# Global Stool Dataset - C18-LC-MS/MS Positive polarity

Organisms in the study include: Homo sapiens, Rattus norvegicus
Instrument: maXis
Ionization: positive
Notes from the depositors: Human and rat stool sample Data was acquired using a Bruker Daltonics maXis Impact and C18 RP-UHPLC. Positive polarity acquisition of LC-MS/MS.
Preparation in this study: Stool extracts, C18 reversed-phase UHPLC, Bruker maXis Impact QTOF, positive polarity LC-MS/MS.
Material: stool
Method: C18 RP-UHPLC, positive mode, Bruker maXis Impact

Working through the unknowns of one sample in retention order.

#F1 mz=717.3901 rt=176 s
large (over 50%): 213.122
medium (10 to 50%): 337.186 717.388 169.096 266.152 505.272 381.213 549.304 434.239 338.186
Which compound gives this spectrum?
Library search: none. No formula scored well.

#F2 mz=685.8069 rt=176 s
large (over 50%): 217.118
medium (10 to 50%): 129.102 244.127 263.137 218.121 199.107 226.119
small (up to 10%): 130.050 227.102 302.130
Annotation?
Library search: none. No formula scored well. Small ions: 130.050 C5H8NO3+.

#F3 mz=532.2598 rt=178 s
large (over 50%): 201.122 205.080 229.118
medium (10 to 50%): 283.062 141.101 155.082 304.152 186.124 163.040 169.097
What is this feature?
Fragment formulas: 205.080 C7H13N2O5+, 201.122 C9H17N2O3+. Best ion formula, uncertain: C22H38N5O10+. Confidence 0.59.
Ranked candidates for C22H37N5O10 [M+H]+: O=C(O)CN(CCN(CC(=O)O)CC(=O)N1CCOCC1)CCN(CC(=O)O)CC(=O)N1CCOCC1, p=0.40; something else, p=0.60

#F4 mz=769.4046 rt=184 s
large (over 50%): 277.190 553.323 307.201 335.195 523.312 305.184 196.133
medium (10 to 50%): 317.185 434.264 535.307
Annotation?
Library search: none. No formula scored well.

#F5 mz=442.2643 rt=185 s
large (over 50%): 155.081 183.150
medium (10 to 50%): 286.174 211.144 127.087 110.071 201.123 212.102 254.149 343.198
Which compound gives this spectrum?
Fragment formulas: 286.174 C13H24N3O4+, 183.150 C10H19N2O+, 155.081 C7H11N2O2+. Best ion formula, uncertain: C20H36N5O6+. Confidence 0.56.
Ranked candidates for C20H35N5O6 [M+H]+: CC(C)CC(N)C(=O)N1CCCC1C(=O)NCC(=O)NC(C(=O)NCC(=O)O)C(C)C, p=0.11; CC(C)CC(NC(=O)C1CCCN1C(=O)CN)C(=O)NCC(=O)NC(C(=O)O)C(C)C, p=0.09; CCC(C)C(NC(=O)C1CCCN1C(=O)CN)C(=O)NCC(=O)NC(C(=O)O)C(C)C (in silico), p=0.04; something else, p=0.76

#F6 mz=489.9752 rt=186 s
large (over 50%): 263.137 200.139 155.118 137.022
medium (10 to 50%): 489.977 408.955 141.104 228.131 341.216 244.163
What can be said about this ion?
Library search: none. No formula scored well. Small ions: 155.118 C8H15N2O+.

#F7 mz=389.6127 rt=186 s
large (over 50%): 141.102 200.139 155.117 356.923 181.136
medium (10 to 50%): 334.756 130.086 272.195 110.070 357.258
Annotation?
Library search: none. No formula scored well.

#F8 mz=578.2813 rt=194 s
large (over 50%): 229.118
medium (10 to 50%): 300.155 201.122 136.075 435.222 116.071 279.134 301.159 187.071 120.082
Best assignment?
Peaks explained: 300.155 C13H22N3O5+, 229.118 C10H17N2O4+. Best ion formula, uncertain: C27H40N5O9+. Confidence 0.56.
Ranked candidates for C27H39N5O9 [M+H]+: CC(NC(=O)C(NC(=O)C(N)CCC(=O)O)C(C)C)C(=O)NC(Cc1ccc(O)cc1)C(=O)N1CCCC1C(=O)O (in silico), p=0.11; something else, p=0.89

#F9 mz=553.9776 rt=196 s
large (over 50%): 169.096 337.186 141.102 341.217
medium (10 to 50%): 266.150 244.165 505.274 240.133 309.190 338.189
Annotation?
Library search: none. No formula scored well.

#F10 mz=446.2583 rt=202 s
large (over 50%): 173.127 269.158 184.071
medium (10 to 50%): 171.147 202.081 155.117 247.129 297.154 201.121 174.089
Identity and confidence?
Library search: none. No formula scored well.

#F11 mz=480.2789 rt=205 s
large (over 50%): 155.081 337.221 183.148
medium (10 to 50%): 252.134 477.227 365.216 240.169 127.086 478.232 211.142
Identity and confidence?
[M+H]+ of C23H37N5O6; a weak lead is CCC(C)C(NC(=O)C1CCCN1C(=O)CNC(=O)C1CCCN1)C(=O)N1CCCC1C(=O)O or something close to it. Likely class: Polypeptides. Confidence 0.54.
Ranked candidates for C23H37N5O6 [M+H]+: CCC(C)C(NC(=O)C1CCCN1C(=O)CNC(=O)C1CCCN1)C(=O)N1CCCC1C(=O)O, p=0.54; CC(C)CC(NC(=O)C1CCCN1C(=O)CNC(=O)C1CCCN1)C(=O)N1CCCC1C(=O)O (in silico), p=0.03; something else, p=0.43

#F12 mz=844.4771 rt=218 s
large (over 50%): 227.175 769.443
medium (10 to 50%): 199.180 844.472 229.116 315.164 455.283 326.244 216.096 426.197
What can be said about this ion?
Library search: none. No formula scored well. Mass differences fit C2H5NO2 to 769.443.

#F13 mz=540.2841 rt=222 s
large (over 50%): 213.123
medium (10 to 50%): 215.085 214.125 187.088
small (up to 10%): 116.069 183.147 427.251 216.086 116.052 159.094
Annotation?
Fragment formulas: 213.123 C10H17N2O3+, 187.088 C8H15N2OS+, 159.094 C7H15N2S+, 116.052 C5H10NS+. Likely formula C25H41N5O6S ([M+H]+, ion C25H42N5O6S+). Confidence 0.75.

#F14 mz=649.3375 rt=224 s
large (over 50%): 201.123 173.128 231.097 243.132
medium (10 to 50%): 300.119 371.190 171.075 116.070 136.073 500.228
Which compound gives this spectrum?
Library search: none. No formula scored well. Small ions: 116.070 C5H10NO2+.

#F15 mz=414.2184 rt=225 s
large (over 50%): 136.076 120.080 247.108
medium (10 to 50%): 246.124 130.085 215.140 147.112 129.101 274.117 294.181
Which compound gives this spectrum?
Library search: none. No formula scored well. Small ions: 120.080 C8H10N+.

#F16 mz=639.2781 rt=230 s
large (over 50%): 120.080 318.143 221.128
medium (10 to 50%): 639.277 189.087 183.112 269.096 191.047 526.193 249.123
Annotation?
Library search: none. Ranked ion formulas (unconfirmed): C30H43N2O13+ 0.10. Small ions: 120.080 C8H10N+.

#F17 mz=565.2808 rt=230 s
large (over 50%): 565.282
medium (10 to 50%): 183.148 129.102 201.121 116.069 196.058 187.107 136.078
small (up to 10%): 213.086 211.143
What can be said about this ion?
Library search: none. No formula scored well. Small ions: 116.069 C5H10NO2+.

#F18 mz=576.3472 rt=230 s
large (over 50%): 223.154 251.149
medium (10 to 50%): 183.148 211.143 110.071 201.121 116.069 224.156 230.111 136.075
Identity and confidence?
Likely formula C28H45N7O6 ([M+H]+, ion C28H46N7O6+). Likely class: Polypeptides. A better scan would help confirm this. Confidence 0.86.
Ranked candidates for C28H45N7O6 [M+H]+: CC(C)CC(NC(=O)C1CCCN1C(=O)C(CC(C)C)NC(=O)C(N)Cc1cnc[nH]1)C(=O)N1CCCC1C(=O)O, p=0.30; CCC(C)C(NC(=O)C1CCCN1C(=O)C(NC(=O)C(N)Cc1cnc[nH]1)C(C)CC)C(=O)N1CCCC1C(=O)O (in silico), p=0.03; CCC(C)C(NC(=O)C(N)Cc1cnc[nH]1)C(=O)N1CCCC1C(=O)NC(CC(C)C)C(=O)N1CCCC1C(=O)O (in silico), p=0.03; something else, p=0.64

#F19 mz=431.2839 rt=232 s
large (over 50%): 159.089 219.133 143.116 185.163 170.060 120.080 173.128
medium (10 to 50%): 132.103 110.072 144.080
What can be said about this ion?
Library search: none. No formula scored well. Small ions: 144.080 C10H10N+, 120.080 C8H10N+.

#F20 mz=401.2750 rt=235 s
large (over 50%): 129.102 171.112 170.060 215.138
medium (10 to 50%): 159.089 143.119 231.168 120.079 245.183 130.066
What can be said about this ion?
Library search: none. No formula scored well. Small ions: 130.066 C9H8N+.

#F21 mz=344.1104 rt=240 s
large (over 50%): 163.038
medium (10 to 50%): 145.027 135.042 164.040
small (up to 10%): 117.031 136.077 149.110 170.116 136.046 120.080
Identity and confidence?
Main product ions: 163.038 C9H7O3+, 145.027 C9H5O2+, 135.042 C8H7O2+. Best ion formula, uncertain: C18H18NO6+. Confidence 0.56.

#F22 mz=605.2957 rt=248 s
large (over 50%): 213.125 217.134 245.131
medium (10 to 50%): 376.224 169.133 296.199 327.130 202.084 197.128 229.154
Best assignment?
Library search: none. No formula scored well.

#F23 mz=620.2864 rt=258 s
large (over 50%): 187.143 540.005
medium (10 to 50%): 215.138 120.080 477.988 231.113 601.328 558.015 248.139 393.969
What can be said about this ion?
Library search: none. No formula scored well. Small ions: 120.080 C8H10N+.

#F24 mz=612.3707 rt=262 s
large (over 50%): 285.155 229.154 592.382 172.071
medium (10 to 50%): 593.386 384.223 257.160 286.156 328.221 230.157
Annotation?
Fragments: 384.223 C17H30N5O5+, 229.154 C11H21N2O3+, 172.071 C6H10N3O3+. Likely formula C28H49N7O8 ([M+H]+, ion C28H50N7O8+). Confidence 0.87.

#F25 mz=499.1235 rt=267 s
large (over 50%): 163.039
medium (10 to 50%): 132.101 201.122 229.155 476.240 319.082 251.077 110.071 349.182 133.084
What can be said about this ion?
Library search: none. No formula scored well.

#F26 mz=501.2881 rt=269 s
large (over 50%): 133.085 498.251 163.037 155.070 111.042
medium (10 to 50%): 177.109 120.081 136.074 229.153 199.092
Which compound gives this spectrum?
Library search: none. No formula scored well. Small ions: 120.081 C8H10N+.

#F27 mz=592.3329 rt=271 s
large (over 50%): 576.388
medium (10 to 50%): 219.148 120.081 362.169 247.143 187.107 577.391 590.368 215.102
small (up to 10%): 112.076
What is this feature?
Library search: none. No formula scored well. Small ions: 120.081 C8H10N+, 112.076 C6H10NO+.

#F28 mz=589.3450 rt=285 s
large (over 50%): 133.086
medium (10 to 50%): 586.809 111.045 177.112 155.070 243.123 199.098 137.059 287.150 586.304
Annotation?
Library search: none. No formula scored well. Small ions: 111.045 C6H7O2+.

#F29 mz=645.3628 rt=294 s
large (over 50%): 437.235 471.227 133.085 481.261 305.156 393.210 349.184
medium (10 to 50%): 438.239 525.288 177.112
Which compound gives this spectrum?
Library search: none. No formula scored well.

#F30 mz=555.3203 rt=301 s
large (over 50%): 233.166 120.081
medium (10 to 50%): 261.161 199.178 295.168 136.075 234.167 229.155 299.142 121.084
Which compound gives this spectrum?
Fragments: 299.142 C22H19O+, 295.168 C20H23O2+, 261.161 C15H21N2O2+, 229.155 C11H21N2O3+, 136.075 C8H10NO+, 120.081 C8H10N+. Likely formula C30H42N4O6 ([M+H]+, ion C30H43N4O6+). Confidence 0.91.
Ranked candidates for C30H42N4O6 [M+H]+: CC(C)CC(NC(=O)C(N)Cc1ccccc1)C(=O)NC(CC(C)C)C(=O)NC(Cc1ccc(O)cc1)C(=O)O (in silico), p=0.07; CCC(C)C(NC(=O)C(N)Cc1ccccc1)C(=O)NC(CC(C)C)C(=O)NC(Cc1ccc(O)cc1)C(=O)O (in silico), p=0.04; something else, p=0.89
